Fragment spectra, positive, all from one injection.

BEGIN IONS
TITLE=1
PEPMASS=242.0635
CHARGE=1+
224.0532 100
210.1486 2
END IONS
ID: Ion C14H12NOS+, likely [M+H]+ of C14H11NOS; structure open. Retention 13.5 min.
Possible structures for C14H11NOS [M+H]+ (probability): 1,3-benzothiazol-2-yl(phenyl)methanol, OC(c1ccccc1)c1nc2ccccc2s1 0.40 | none of these 0.60
Assigned peaks: 224.0532: C14H10NS+ (H2O lost)

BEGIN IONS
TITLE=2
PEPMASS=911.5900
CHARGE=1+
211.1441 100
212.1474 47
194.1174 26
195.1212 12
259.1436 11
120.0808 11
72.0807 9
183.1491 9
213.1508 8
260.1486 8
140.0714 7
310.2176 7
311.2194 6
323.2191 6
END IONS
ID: Fragments with one fitting formula: 120.0808 C8H10N+, 72.0807 C4H10N+. Retention 13.6 min.

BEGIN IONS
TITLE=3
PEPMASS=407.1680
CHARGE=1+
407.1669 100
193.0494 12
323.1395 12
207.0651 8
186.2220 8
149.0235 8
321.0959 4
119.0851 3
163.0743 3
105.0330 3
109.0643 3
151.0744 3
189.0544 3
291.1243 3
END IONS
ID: Ion formula probably C19H28NaO8+. Retention 13.8 min.
Assigned peaks: 105.0330: C7H5O+ | 109.0643: C7H9O+ | 119.0851: C9H11+ | 149.0235: C8H5O3+ | 189.0544: C11H9O3+ | 193.0494: C10H9O4+ | 207.0651: C11H11O4+ | 407.1669: precursor

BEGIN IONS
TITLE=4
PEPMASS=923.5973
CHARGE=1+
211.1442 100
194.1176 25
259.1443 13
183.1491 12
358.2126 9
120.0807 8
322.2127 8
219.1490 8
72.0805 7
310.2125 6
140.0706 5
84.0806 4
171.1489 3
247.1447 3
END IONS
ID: Fragments with one fitting formula: 140.0706 C7H10NO2+, 120.0807 C8H10N+, 72.0805 C4H10N+. Retention 14.5 min.

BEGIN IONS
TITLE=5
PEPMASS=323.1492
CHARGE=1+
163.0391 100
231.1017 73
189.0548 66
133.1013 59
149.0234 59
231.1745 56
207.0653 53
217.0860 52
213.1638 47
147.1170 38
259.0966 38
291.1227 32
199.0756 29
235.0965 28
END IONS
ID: Ion C17H23O6+, likely [M+H]+ of C17H22O6; structure open. Retention 15.6 min.
Assigned peaks: 133.1013: C10H13+ | 147.1170: C11H15+ | 149.0234: C8H5O3+ | 163.0391: C9H7O3+ | 189.0548: C11H9O3+ | 207.0653: C11H11O4+ | 217.0860: C13H13O3+ | 231.1017: C14H15O3+ (C3H8O3 lost) | 235.0965: C13H15O4+ (C4H8O2 lost) | 259.0966: C15H15O4+ (C2H8O2 lost) | 291.1227: C16H19O5+ (CH4O lost)

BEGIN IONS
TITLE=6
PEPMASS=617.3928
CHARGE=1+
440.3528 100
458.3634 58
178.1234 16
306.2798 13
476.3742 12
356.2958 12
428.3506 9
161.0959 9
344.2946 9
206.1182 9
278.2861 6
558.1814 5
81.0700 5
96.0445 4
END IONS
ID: Mass differences fit C2H8NO4P to 476.3742. Fragments with one fitting formula: 161.0959 C11H13O+, 81.0700 C6H9+. Retention 18.7 min.

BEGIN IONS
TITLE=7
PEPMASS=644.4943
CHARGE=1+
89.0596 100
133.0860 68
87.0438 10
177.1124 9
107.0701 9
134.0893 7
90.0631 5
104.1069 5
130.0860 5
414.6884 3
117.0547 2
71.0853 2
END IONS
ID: Ion C32H70NO11+, likely [M+NH4]+ of C32H66O11; structure open. Class: Organooxygen compounds. Retention 19.0 min.
Possible structures for C32H66O11 [M+NH4]+ (probability): CCCCCCCCCCCCOCCOCCOCCOCCOCCOCCOCCOCCOCCOCCO 0.37 | CC(C)CC(C)CC(CC(C)C)OCCOCCOCCOCCOCCOCCOCCOCCOCCOCCO 0.06 | CCCCCCCCCCC(C)OCCOCCOCCOCCOCCOCCOCCOCCOCCOCCO (in silico) 0.04 | none of these 0.53
Assigned peaks: 87.0438: C4H7O2+ | 89.0596: C4H9O2+ | 107.0701: C4H11O3+ | 133.0860: C6H13O3+ | 177.1124: C8H17O4+

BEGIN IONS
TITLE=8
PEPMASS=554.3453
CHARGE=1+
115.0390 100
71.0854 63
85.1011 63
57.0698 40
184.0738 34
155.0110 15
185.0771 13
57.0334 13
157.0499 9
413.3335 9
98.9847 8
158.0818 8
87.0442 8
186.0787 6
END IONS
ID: Fragments with one fitting formula: 157.0499 C7H9O4+, 115.0390 C5H7O3+, 87.0442 C4H7O2+, 85.1011 C6H13+, 71.0854 C5H11+, 57.0698 C4H9+, 57.0334 C3H5O+. Retention 19.4 min.

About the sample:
Source given for the study: environmental samples
Mass spectrometer: Q Exactive
Preparation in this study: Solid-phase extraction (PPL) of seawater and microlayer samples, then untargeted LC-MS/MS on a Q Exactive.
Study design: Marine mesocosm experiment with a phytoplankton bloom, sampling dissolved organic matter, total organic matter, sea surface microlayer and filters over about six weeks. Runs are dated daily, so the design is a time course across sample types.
Extract: solid-phase extraction (PPL)
Setting: seaspray mesocosm
Material: total organic matter
Project: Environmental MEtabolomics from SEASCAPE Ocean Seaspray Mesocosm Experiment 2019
